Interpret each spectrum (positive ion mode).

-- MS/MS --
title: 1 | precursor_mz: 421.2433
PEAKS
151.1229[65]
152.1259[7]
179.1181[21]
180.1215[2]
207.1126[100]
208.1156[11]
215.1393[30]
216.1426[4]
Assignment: C21H33N4O5+; most likely C21H32N4O5 as [M+H]+. No structure assigned. Eluted at 381 s.
Assigned peaks: 151.1229 C9H15N2+; 179.1181 C10H15N2O+; 207.1126 C11H15N2O2+; 215.1393 C10H19N2O3+

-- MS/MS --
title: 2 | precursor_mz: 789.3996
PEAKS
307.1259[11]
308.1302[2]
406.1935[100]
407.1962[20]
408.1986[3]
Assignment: Tentative composition C36H58N6NaO12+. Eluted at 386 s.

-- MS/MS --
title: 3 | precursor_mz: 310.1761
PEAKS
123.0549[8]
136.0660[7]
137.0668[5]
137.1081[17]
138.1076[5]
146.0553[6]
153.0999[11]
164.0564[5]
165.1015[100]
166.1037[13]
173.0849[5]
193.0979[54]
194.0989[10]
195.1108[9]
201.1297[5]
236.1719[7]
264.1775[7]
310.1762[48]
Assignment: C15H24N3O4+; most likely C15H23N3O4 as [M+H]+. No structure assigned. Eluted at 388 s.
Assigned peaks: 123.0549 C6H7N2O+ (loss of C9H17NO3); 137.1081 C8H13N2+ (loss of C7H11NO4); 146.0553 C4H8N3O3+ (loss of C11H16O); 165.1015 C9H13N2O+ (loss of C6H11NO3); 193.0979 C10H13N2O2+ (loss of C5H11NO2); 310.1762 precursor

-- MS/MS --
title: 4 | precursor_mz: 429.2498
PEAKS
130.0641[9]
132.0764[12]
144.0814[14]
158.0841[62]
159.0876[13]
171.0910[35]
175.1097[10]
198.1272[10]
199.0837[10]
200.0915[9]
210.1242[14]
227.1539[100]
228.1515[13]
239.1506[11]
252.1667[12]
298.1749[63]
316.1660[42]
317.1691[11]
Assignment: C23H33N4O4+; most likely C23H32N4O4 as [M+H]+. No structure assigned. Eluted at 389 s.
Assigned peaks: 130.0641 C9H8N+; 132.0764 C4H10N3O2+; 144.0814 C10H10N+; 158.0841 C10H10N2+•; 171.0910 C11H11N2+; 198.1272 C14H16N+; 200.0915 C9H14NO4+; 210.1242 C10H16N3O2+; 227.1539 C15H19N2+; 228.1515 C16H20O+•; 239.1506 C11H19N4O2+ (loss of C12H14O2); 298.1749 C14H24N3O4+ (loss of C9H9N); 316.1660 C17H22N3O3+ (loss of C6H11NO)

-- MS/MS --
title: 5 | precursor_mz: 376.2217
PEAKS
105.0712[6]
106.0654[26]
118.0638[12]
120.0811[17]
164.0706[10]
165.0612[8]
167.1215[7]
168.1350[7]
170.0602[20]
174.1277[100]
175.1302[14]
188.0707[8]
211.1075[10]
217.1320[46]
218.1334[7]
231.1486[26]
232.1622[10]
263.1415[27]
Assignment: By mass alone: 174.1277 C12H16N+, 120.0811 C8H10N+, 106.0654 C7H8N+. Often a marker: 120.0811 (phenylalanine immonium); isomers are possible. No formula scored well. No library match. Eluted at 389 s.

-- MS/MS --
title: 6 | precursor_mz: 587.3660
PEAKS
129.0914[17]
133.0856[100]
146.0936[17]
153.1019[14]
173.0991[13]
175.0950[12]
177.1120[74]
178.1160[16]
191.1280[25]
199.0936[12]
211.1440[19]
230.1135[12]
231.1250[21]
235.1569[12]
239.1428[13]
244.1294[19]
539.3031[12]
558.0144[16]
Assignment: By mass alone: 129.0914 C7H13O2+. No formula scored well. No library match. Eluted at 392 s.

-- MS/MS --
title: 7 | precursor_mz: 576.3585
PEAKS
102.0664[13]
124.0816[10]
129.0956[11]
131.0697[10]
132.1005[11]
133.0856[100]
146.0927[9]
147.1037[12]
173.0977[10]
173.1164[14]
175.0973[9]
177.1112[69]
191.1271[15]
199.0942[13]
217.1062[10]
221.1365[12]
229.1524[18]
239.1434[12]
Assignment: Tentative composition C25H54NO13+. Eluted at 393 s.
Structure candidates for C25H53NO13 [M+H]+, most likely first: COC(N)COCCOCCOCCOCCOCCOCCOCCOCCOCCOCCOCCO: 0.14; none of these: 0.86
Assigned peaks: 131.0697 C6H11O3+; 133.0856 C6H13O3+; 147.1037 C10H13N+•; 173.1164 C9H17O3+; 175.0973 C8H15O4+; 177.1112 C8H17O4+; 191.1271 C9H19O4+; 217.1062 C10H17O5+; 239.1434 C17H19O+

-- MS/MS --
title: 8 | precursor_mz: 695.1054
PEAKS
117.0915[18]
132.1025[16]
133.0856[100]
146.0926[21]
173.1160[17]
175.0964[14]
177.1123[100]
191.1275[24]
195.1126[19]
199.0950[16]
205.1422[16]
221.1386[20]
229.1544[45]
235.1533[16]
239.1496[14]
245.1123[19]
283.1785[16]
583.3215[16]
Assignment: By mass alone: 132.1025 C6H14NO2+, 117.0915 C6H13O2+. No formula scored well. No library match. Eluted at 394 s.

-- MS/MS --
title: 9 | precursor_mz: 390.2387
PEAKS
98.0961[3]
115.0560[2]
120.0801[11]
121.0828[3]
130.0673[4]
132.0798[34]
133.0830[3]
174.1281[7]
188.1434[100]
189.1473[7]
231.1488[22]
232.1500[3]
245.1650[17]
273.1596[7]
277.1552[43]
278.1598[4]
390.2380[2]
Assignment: Tentative composition C21H32N3O4+. Eluted at 396 s.
Assigned peaks: 120.0801 C8H10N+; 132.0798 C9H10N+; 174.1281 C12H16N+; 188.1434 C13H18N+; 231.1488 C14H19N2O+ (loss of C7H13NO3); 245.1650 C15H21N2O+ (loss of C6H11NO3); 273.1596 C16H21N2O2+ (loss of C5H11NO2); 277.1552 C15H21N2O3+ (loss of C6H11NO); 390.2380 precursor

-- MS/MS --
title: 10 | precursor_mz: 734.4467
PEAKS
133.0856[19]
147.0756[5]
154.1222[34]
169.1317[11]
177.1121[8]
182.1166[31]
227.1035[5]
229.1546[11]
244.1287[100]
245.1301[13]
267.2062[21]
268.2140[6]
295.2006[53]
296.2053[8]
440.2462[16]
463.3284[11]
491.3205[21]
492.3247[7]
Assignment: C36H60N7O9+; most likely C36H59N7O9 as [M+H]+. No structure assigned. Eluted at 397 s.
Assigned peaks: 147.0756 C5H11N2O3+; 154.1222 C9H16NO+; 229.1546 C11H21N2O3+; 244.1287 C10H18N3O4+; 267.2062 C15H27N2O2+; 268.2140 C13H26N5O+; 295.2006 C16H27N2O3+

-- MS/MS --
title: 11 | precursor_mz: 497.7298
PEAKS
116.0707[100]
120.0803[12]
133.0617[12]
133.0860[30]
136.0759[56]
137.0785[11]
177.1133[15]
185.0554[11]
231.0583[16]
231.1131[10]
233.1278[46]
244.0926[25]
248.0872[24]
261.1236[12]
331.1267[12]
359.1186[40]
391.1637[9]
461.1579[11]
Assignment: By mass alone: 120.0803 C8H10N+, 116.0707 C5H10NO2+. No formula scored well. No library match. Eluted at 398 s.

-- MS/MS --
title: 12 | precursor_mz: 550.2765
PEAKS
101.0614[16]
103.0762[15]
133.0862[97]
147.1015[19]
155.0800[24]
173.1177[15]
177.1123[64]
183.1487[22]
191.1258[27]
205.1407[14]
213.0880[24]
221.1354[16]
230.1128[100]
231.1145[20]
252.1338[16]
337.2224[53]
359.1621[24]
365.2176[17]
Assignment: By mass alone: 103.0762 C5H11O2+. No formula scored well. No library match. Eluted at 399 s.

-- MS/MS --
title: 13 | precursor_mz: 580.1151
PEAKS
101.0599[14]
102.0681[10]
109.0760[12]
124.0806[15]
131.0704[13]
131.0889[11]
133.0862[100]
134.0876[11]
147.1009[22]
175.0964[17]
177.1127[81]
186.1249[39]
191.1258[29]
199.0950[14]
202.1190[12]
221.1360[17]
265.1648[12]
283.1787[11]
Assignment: By mass alone: 109.0760 C6H9N2+. Candidate ion formulas, none certain: C29H21F3N3O5S+ (score 0.42, explains 96%). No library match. Eluted at 400 s.

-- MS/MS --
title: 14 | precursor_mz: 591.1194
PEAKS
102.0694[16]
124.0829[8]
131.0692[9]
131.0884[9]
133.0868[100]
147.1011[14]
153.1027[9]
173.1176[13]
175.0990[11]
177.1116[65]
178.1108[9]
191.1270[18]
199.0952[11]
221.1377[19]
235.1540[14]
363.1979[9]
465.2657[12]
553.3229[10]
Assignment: By mass alone: 153.1027 C8H13N2O+, 133.0868 C6H13O3+. Often a marker: 133.0868 (polyethylene glycol unit); isomers are possible. No formula scored well. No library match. Eluted at 401 s.

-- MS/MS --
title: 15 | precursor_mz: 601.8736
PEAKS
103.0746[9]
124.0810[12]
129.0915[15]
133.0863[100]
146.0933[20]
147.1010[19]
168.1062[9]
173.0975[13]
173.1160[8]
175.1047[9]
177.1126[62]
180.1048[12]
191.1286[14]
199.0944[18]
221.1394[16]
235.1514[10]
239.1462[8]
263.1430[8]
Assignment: By mass alone: 133.0863 C6H13O3+, 129.0915 C7H13O2+. Often a marker: 133.0863 (polyethylene glycol unit); isomers are possible. No formula scored well. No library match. Eluted at 401 s.

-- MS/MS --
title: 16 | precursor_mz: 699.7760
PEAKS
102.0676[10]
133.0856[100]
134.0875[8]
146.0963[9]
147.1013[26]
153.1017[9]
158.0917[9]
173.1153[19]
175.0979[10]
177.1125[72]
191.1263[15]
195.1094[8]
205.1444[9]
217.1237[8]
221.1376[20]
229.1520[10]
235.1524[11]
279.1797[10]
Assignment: By mass alone: 146.0963 C10H12N+. No formula scored well. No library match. Eluted at 402 s.

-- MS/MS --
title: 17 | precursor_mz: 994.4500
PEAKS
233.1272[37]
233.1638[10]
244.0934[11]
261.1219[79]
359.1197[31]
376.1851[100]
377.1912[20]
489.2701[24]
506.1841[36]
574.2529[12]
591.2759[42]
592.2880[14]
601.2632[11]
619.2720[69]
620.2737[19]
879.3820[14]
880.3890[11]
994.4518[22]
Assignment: Tentative composition C47H64N9O15+. Eluted at 403 s.
Assigned peaks: 879.3820 C43H55N6O14+ (loss of C4H9N3O); 994.4518 precursor

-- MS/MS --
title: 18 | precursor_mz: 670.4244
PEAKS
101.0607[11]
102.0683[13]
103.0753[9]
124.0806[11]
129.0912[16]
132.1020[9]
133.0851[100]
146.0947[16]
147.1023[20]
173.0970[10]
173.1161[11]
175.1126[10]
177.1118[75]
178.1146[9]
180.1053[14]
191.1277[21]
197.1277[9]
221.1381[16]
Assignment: By mass alone: 147.1023 C7H15O3+, 101.0607 C5H9O2+. No formula scored well. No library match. Eluted at 403 s.

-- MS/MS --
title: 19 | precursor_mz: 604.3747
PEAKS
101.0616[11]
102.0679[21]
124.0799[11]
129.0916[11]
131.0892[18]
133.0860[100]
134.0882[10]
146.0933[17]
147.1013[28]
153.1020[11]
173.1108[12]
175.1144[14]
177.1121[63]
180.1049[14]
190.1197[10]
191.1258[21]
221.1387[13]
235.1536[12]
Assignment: By mass alone: 129.0916 C7H13O2+. No formula scored well. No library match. Eluted at 407 s.

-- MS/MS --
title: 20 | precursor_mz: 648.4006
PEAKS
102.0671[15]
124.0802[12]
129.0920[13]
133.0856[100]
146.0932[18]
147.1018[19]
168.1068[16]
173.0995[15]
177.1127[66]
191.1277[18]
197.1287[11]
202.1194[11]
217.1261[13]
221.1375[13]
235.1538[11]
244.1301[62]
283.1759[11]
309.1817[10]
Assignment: By mass alone: 129.0920 C7H13O2+. No formula scored well. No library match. Eluted at 407 s.

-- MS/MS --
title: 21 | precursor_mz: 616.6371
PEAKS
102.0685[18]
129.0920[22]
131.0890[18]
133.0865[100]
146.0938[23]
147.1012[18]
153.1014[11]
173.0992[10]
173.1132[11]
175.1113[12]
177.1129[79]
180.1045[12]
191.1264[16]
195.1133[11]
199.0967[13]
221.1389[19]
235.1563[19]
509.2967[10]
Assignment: By mass alone: 133.0865 C6H13O3+, 129.0920 C7H13O2+. Often a marker: 133.0865 (polyethylene glycol unit); isomers are possible. No formula scored well. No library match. Eluted at 407 s.

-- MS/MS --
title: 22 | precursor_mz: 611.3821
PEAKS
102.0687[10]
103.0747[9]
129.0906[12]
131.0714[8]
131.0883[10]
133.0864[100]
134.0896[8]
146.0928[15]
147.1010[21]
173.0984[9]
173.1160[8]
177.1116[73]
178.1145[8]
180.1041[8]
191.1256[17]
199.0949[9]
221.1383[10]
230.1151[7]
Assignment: Tentatively CCCCCCCCC=CCCCCCCCCOCCOCCOCCOCCOCCOC(=O)CS(=O)(=O)O or a related isomer (C30H58O10S, [M+H]+). A better scan would help confirm this. Eluted at 408 s.
Structure candidates for C30H58O10S [M+H]+, most likely first: CCCCCCCCC=CCCCCCCCCOCCOCCOCCOCCOCCOC(=O)CS(=O)(=O)O: 0.66; none of these: 0.34
Assigned peaks: 103.0747 C5H11O2+; 129.0906 C7H13O2+; 131.0714 C6H11O3+; 131.0883 C7H15S+; 133.0864 C6H13O3+; 147.1010 C7H15O3+; 173.0984 C9H17OS+; 177.1116 C8H17O4+; 221.1383 C10H21O5+

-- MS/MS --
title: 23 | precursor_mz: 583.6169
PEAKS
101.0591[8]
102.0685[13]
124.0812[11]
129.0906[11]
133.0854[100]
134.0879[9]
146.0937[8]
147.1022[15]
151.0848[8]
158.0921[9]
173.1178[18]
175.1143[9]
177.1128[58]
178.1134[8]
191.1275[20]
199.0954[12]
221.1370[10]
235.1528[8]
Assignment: By mass alone: 173.1178 C9H17O3+, 158.0921 C6H12N3O2+, 147.1022 C7H15O3+. No formula scored well. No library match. Eluted at 408 s.

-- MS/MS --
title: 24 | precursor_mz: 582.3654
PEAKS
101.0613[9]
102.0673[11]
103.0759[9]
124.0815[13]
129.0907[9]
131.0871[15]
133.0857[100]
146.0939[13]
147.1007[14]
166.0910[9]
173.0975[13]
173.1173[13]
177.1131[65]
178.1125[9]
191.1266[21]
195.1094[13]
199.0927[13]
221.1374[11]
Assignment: By mass alone: 103.0759 C5H11O2+. No formula scored well. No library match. Eluted at 409 s.

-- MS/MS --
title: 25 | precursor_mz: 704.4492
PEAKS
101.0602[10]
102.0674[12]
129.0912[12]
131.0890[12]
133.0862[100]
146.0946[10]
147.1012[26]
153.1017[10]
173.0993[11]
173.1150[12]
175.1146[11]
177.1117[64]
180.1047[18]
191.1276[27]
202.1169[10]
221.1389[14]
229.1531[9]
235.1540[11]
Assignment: By mass alone: 101.0602 C5H9O2+. No formula scored well. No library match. Eluted at 410 s.

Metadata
Acquired on: maXis
Sample metadata: medium: BHI with XAD16; extract: methanol-water (4:1); run type: medium control; method: C18 reversed phase, maXis Q-TOF, ESI positive
Data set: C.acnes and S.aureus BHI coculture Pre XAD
